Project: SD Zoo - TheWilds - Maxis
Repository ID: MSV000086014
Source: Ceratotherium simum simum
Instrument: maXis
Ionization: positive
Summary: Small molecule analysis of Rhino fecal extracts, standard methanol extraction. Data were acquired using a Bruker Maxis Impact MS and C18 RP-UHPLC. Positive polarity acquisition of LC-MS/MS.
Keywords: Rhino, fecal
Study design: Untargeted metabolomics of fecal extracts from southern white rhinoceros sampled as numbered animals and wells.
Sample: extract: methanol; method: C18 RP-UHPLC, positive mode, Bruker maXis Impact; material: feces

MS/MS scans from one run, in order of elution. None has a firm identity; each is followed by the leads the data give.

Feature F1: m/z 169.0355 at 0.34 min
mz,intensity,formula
69.007,15,C2HN2O+ (C3H4N2O2 lost)
70.041,9,
82.065,17,
84.960,16,
86.094,7,
94.067,7,
96.019,45,C3H2N3O+ (C2H3NO2 lost)
96.046,12,
97.019,7,
98.036,29,C3H4N3O+ (C2HNO2 lost)
106.067,9,
108.045,15,
109.004,13,C4HN2O2+ (CH4N2O lost)
111.091,9,
122.061,22,
123.064,10,
124.013,23,C4H2N3O2+ (CH3NO lost)
124.086,7,
125.019,7,
125.107,24,
126.030,42,C4H4N3O2+ (HNCO lost)
134.059,29,
141.040,100,C4H5N4O2+ (CO lost)
150.055,15,
151.025,12,C5H3N4O2+ (H2O lost)
152.009,82,
153.010,9,
169.035,37,precursor
Annotation?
[M+H]+ of C5H4N4O3; best candidate, uncertain: Uric acid, O=c1[nH]c(=O)c2[nH]c(O)nc2[nH]1. Likely class: Imidazopyrimidines.
Ranked candidates for C5H4N4O3 [M+H]+: Uric acid, O=c1[nH]c(=O)c2[nH]c(O)nc2[nH]1 56%; 2,4-dihydro-1H-pyrazolo[4,3-d]pyrimidine-3,5,7-trione, O=c1[nH]c(=O)c2[nH][nH]c(=O)c2[nH]1 3%; something else 41%

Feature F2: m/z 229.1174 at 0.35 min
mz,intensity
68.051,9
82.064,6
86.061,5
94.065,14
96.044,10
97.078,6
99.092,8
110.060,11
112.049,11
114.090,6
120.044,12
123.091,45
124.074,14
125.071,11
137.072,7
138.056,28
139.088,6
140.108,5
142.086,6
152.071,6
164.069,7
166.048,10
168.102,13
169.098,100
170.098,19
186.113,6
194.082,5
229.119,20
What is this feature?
Small ions: 152.071 C8H10NO2+, 142.086 C7H12NO2+, 140.108 C8H14NO+, 138.056 C7H8NO2+, 110.060 C6H8NO+, 99.092 C5H11N2+, 94.065 C6H8N+, 86.061 C4H8NO+. No formula scored well. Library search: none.

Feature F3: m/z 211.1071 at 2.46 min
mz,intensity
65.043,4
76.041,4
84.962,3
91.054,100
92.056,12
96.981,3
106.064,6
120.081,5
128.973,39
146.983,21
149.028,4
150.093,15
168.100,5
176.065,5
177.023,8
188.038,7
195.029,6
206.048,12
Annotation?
Tentative composition C10H15N2O3+. Another ion of the same compound would help confirm this. Much of the strong signal is not assigned to this ion.
